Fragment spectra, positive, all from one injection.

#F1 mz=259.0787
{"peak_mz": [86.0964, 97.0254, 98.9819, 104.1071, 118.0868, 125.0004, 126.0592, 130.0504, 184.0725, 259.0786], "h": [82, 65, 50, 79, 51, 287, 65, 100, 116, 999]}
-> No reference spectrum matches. No formula scored well. Losses from the precursor: C6H10O5 to 97.0254. Observed at 0.3 min.

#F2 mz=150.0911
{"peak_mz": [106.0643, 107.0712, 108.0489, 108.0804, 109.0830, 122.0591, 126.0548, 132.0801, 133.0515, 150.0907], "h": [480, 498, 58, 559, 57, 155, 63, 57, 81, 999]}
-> Likely formula C9H11NO ([M+H]+, ion C9H12NO+). Observed at 0.5 min.
Peaks:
- 150.0907: C9H12NO+ precursor
- 132.0801: C9H10N+ (loss of H2O)
- 122.0591: C7H8NO+ (loss of C2H4)
- 108.0804: C7H10N+ (loss of C2H2O)
- 106.0643: C7H8N+ (loss of C2H4O)

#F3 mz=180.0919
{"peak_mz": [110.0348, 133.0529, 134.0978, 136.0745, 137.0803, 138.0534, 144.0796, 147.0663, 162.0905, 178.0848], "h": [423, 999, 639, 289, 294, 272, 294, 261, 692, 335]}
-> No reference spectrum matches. No formula scored well. Observed at 0.5 min.

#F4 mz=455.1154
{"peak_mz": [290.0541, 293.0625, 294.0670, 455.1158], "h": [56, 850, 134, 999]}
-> Likely formula C18H24O12 ([M+Na]+, ion C18H24NaO12+). Observed at 1.0 min.
Structure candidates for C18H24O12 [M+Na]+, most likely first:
- Griselinoside, COC(=O)C1=COC(OC2OC(CO)C(O)C(O)C2O)C2C(C(=O)OC)CC(=O)C12, p=31%
- Asperulosidic acid, CC(=O)OCC1=CC(O)C2C(C(=O)O)=COC(OC3OC(CO)C(O)C(O)C3O)C12, p=6%
- not listed, p=63%
Peaks:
- 455.1158: C18H24NaO12+ precursor
- 293.0625: C12H14NaO7+

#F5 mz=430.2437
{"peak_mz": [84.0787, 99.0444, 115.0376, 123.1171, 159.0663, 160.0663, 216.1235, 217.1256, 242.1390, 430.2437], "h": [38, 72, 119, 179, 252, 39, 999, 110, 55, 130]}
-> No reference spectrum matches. No formula scored well. Low-mass fragments fit 123.1171 C9H15+, 99.0444 C5H7O2+. Observed at 3.9 min.

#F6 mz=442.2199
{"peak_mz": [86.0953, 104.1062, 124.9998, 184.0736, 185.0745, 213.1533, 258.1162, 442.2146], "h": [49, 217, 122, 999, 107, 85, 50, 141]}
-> Best ion formula, uncertain: C18H37NO9P+. Observed at 4.1 min.
Structure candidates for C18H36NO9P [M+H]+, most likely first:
- CC(=O)OC(COCCCCCCCC(=O)O)COP(=O)([O-])OCC[N+](C)(C)C, p=13%
- not listed, p=87%
Peaks:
- 442.2146: C18H37NO9P+ precursor
- 184.0736: C5H15NO4P+
- 124.9998: C2H6O4P+
- 104.1062: C5H14NO+
- 86.0953: C5H12N+

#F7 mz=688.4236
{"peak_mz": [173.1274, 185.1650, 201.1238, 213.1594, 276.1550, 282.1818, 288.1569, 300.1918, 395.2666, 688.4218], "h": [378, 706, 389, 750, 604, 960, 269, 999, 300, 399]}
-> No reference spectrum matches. No formula scored well. Observed at 4.2 min.

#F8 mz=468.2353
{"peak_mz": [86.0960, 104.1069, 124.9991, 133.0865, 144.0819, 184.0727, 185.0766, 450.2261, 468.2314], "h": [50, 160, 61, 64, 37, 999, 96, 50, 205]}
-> A weak lead: LPC 12:2;O2, C20H38NO9P, [M+H]+. Observed at 4.3 min.
Peaks:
- 468.2314: C20H39NO9P+ precursor
- 184.0727: C5H15NO4P+
- 124.9991: C2H6O4P+
- 104.1069: C5H14NO+
- 86.0960: C5H12N+

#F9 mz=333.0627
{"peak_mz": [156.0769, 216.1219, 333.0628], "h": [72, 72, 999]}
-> [M+Na]+ of C12H14N4O4S, probably Sulfadimethoxine, COc1cc(NS(=O)(=O)c2ccc(N)cc2)nc(OC)n1. Another ion of the same compound would help confirm this. Observed at 4.4 min.

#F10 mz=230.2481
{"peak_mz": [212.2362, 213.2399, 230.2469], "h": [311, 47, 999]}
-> Likely formula C14H31NO ([M+H]+, ion C14H32NO+). Observed at 6.1 min.
Peaks:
- 230.2469: C14H32NO+ precursor
- 212.2362: C14H30N+ (loss of H2O)

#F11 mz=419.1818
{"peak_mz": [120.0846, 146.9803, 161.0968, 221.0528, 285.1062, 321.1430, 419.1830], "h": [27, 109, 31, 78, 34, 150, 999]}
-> Best ion formula, uncertain: C24H28NaO5+. Another ion of the same compound would help confirm this. Observed at 7.3 min.

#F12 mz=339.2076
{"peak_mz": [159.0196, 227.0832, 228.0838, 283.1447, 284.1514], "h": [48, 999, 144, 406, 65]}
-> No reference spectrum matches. Candidate ion formulas, none certain: C24H28Na+ (score 0.10, explains 85%). Losses from the precursor: C4H8 to 283.1447. Observed at 7.5 min.

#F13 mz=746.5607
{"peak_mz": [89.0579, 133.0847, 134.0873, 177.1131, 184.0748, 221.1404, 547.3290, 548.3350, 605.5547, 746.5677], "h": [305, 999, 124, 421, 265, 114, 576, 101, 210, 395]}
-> Best ion formula, uncertain: C37H80NO13+. This scan alone may not settle the call. Observed at 8.0 min.
Peaks:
- 746.5677: C37H80NO13+ precursor
- 547.3290: C24H51O13+
- 221.1404: C13H19NO2+•
- 184.0748: C12H10NO+
- 133.0847: C6H13O3+

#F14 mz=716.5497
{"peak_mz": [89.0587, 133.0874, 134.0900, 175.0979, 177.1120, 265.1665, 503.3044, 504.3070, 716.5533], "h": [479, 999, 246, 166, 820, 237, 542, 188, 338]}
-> Best ion formula, uncertain: C36H78NO12+. Observed at 8.4 min.
Peaks:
- 716.5533: C36H78NO12+ precursor
- 503.3044: C22H47O12+
- 265.1665: C15H23NO3+•
- 177.1120: C8H17O4+
- 175.0979: C11H13NO+•
- 89.0587: C4H9O2+

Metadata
Source given for the study: food fermentation metagenome
MS platform: maXis
Preparation in this study: Standard ethanol extraction; C18 reversed-phase UHPLC, Bruker maXis Impact, positive polarity data-dependent LC-MS/MS.
Study design: Untargeted LC-MS/MS metabolomics of a plate of fermented food samples (pickles, yogurt, tempeh, miso, bread, chocolate, salami and others) from the Global FoodOmics project. Samples are ethanol extracts with no designed treatment comparison; foods differ by type.
Method: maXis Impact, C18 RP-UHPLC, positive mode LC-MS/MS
Dose: 15 uL injection
Extract: ethanol
Data set: GFOP - Food - Plate4 fermented
